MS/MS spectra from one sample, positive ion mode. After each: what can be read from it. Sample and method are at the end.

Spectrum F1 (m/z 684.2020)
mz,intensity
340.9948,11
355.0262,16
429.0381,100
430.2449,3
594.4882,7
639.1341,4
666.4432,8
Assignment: Likely siloxane background ion. A better scan would help confirm this. (p = 0.93). tR 16.4 min.

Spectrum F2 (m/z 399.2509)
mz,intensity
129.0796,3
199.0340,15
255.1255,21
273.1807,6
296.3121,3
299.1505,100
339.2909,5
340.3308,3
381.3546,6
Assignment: Ion formula probably C18H40O7P+. A better scan would help confirm this. Some main peaks are unassigned, so the spectrum may be mixed. tR 16.2 min.

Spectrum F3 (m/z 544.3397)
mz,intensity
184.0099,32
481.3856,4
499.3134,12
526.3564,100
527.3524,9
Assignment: Composition C28H51NO7P+; not identified further. A better scan would help confirm this. Some main peaks are unassigned, so the spectrum may be mixed. tR 16.3 min.

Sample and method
Sample origin: Mus musculus
MS platform: LTQ Orbitrap Velos Pro
Run details: material: lung; time: 4 days; method: lipidomics LC-MS/MS positive mode, LTQ Orbitrap Velos Pro
Title: Mouse lung lipidomics response to a wild type infectious clone of H7N9 Influenza virus and mutants
